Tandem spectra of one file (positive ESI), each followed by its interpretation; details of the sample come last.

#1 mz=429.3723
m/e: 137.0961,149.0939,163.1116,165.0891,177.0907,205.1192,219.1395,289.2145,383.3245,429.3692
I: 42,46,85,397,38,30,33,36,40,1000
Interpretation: Ion formula C29H49O2+; adduct and structure open. A better scan would help confirm this. RT = 574 s

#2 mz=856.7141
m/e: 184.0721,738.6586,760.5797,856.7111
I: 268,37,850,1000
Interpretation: Best ion formula, uncertain: C50H99NO7P+. RT = 576 s

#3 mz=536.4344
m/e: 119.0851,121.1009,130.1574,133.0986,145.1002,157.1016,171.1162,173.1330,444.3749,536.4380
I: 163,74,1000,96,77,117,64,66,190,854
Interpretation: By mass alone: 173.1330 C13H17+, 171.1162 C13H15+, 157.1016 C12H13+, 145.1002 C11H13+, 121.1009 C9H13+, 119.0851 C9H11+. RT = 576 s

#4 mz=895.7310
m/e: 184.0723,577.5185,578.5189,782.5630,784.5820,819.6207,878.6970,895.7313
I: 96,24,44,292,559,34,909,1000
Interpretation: Ion formula C55H100NaO7+; adduct and structure open. Another ion of the same compound would help confirm this. RT = 578 s

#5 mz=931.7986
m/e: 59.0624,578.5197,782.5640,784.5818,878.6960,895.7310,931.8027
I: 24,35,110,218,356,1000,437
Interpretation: Best ion formula, uncertain: C57H107N2O7+. Another ion of the same compound would help confirm this. Much of the strong signal is not assigned to this ion. RT = 578 s

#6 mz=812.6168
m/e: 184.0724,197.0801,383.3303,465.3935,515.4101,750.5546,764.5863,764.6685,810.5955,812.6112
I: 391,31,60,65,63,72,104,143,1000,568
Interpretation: Best ion formula, uncertain: C46H87NO8P+. A better scan would help confirm this. RT = 579 s

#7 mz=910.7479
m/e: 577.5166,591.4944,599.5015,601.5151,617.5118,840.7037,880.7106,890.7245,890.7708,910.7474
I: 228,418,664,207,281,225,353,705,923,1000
ann: C37H69O4+,C37H67O5+,C39H67O4+,C39H69O4+,C39H69O5+,C53H94NO6+ (C4H6O lost),C56H96O7+•,-,-,precursor
Interpretation: Best ion formula, uncertain: C57H100NO7+. RT = 580 s

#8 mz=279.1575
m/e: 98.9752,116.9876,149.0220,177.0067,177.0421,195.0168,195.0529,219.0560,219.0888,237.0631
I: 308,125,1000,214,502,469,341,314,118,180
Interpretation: Ion formula C16H23O4+; adduct and structure open. Much of the strong signal is not assigned to this ion. RT = 581 s

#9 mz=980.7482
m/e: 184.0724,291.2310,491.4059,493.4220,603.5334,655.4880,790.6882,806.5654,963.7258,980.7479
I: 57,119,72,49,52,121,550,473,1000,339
ann: C10H11NNaO+,C19H31O2+,-,-,-,C39H68NaO6+,-,-,C58H100NaO9+ (NH3 lost),precursor
Interpretation: Best ion formula, uncertain: C58H103NNaO9+. Another ion of the same compound would help confirm this. RT = 583 s

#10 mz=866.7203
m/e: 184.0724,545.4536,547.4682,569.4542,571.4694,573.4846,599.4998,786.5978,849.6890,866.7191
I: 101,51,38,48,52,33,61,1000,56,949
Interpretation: Ion formula C55H96NO6+; adduct and structure open. RT = 585 s

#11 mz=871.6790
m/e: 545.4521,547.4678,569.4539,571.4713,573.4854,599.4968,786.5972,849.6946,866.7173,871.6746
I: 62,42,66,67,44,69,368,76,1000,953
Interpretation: Best ion formula, uncertain: C55H92NaO6+. RT = 585 s

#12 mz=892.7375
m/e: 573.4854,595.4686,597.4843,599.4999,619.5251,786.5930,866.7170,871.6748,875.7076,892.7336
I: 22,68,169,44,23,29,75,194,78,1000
ann: C37H65O4+,C39H63O4+,C39H65O4+,C39H67O4+,C39H71O5+,-,C55H96NO6+ (C2H2 lost),-,C57H95O6+ (NH3 lost),precursor
Interpretation: Ion formula C57H98NO6+; adduct and structure open. Likely class: Glycerolipids. RT = 585 s

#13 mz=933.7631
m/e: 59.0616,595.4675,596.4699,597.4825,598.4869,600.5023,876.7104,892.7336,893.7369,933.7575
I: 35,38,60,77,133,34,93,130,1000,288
ann: -,-,C38H62NO4+,C34H65N2O6+,C41H62N2O+•,-,C56H94NO6+ (C3H7N lost),C57H98NO6+ (C2H3N lost),C56H97N2O6+ (C3H4 lost),precursor
Interpretation: Best ion formula, uncertain: C59H101N2O6+. Another ion of the same compound would help confirm this. RT = 586 s

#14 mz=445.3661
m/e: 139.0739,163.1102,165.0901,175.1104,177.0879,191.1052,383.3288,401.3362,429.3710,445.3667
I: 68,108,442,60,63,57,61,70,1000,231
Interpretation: Candidate ion formulas, none certain: C29H49O3+ (score 0.92, explains 45%). Assuming C29H49O3+: assigned ions: 383.3288 C27H43O+, 175.1104 C12H15O+, 165.0901 C10H13O2+. RT = 589 s

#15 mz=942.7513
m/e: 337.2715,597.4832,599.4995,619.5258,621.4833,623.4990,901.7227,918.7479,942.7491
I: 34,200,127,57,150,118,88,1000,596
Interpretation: Ion formula C61H100NO6+; adduct and structure open. RT = 591 s

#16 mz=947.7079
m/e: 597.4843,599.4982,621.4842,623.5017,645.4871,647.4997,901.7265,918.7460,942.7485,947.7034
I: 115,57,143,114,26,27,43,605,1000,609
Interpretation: Best ion formula, uncertain: C61H96NaO6+. Much of the strong signal is not assigned to this ion. RT = 591 s

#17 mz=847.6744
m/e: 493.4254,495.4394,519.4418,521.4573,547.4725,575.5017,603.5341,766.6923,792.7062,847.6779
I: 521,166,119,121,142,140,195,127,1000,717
ann: C31H57O4+,-,C33H59O4+,C33H61O4+,C35H63O4+,-,-,-,-,precursor
Interpretation: Ion formula C53H92NaO6+; adduct and structure open. Another ion of the same compound would help confirm this. RT = 592 s

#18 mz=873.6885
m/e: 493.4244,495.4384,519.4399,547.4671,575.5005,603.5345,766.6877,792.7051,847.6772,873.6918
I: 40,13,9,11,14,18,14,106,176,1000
ann: -,-,-,C33H64NaO4+,-,-,-,-,-,precursor
Interpretation: Best ion formula, uncertain: C55H94NaO6+. RT = 592 s

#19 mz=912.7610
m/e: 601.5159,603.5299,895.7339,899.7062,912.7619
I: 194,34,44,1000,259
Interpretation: Best ion formula, uncertain: C57H102NO7+. A better scan would help confirm this. Much of the strong signal is not assigned to this ion. RT = 593 s

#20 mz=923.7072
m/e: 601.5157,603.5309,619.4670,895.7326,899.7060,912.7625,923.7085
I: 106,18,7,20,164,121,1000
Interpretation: Ion formula C59H96NaO6+; adduct and structure open. Another ion of the same compound would help confirm this. RT = 593 s

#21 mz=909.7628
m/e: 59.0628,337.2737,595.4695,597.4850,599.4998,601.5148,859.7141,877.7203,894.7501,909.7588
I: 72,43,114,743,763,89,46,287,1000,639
ann: -,C21H37O3+,-,-,-,-,-,-,-,precursor
Interpretation: Best ion formula, uncertain: C57H101N2O6+. Another ion of the same compound would help confirm this. RT = 595 s

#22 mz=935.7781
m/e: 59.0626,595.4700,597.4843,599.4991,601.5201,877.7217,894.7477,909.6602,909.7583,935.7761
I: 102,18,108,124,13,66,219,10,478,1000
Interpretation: Best ion formula, uncertain: C59H103N2O6+. Another ion of the same compound would help confirm this. RT = 595 s

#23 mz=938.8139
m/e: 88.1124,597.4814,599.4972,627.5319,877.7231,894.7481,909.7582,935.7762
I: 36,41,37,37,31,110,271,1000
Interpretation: Best ion formula, uncertain: C60H108NO6+. A better scan would help confirm this. Much of the strong signal is not assigned to this ion. RT = 596 s

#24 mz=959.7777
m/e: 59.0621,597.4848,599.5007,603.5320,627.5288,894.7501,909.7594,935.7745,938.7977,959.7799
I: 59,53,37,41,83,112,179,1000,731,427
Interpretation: Best ion formula, uncertain: C61H103N2O6+. Another ion of the same compound would help confirm this. RT = 596 s

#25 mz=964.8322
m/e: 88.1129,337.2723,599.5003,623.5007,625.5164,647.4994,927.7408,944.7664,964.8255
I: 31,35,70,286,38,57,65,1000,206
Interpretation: Best ion formula, uncertain: C62H110NO6+. Much of the strong signal is not assigned to this ion. RT = 598 s

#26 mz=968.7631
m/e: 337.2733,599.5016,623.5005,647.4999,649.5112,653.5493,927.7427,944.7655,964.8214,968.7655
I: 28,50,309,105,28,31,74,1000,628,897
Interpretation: Ion formula C63H102NO6+; adduct and structure open. RT = 599 s

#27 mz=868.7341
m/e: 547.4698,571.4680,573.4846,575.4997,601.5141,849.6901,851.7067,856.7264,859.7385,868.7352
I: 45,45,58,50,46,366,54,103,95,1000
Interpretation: Ion formula C55H98NO6+; adduct and structure open. RT = 600 s

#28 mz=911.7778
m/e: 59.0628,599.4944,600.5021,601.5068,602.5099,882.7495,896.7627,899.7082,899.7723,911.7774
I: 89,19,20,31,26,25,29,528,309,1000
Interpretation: Ion formula C57H103N2O6+; adduct and structure open. Another ion of the same compound would help confirm this. RT = 602 s

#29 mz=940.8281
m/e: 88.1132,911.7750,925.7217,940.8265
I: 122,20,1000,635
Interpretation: Best ion formula, uncertain: C60H110NO6+. A better scan would help confirm this. Much of the strong signal is not assigned to this ion. RT = 603 s

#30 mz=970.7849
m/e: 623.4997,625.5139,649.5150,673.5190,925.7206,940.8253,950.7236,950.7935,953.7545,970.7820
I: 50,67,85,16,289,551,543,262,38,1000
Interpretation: Ion formula C63H104NO6+; adduct and structure open. Much of the strong signal is not assigned to this ion. RT = 604 s

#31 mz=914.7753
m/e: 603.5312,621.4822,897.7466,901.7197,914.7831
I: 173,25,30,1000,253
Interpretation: Best ion formula, uncertain: C57H104NO7+. Another ion of the same compound would help confirm this. Much of the strong signal is not assigned to this ion. RT = 605 s

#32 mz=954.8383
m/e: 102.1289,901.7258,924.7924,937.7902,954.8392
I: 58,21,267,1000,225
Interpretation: Best ion formula, uncertain: C61H112NO6+. A better scan would help confirm this. Much of the strong signal is not assigned to this ion. RT = 606 s

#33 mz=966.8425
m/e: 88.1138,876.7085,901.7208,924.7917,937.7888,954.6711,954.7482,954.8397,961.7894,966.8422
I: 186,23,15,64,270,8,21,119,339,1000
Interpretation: Best ion formula, uncertain: C62H112NO6+. A better scan would help confirm this. RT = 606 s

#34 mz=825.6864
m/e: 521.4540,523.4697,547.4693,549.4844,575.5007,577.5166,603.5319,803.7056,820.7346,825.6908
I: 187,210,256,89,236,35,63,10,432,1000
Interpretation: Best ion formula, uncertain: C51H94NaO6+. RT = 610 s

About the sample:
Source: Homo sapiens
Material: plasma
Study: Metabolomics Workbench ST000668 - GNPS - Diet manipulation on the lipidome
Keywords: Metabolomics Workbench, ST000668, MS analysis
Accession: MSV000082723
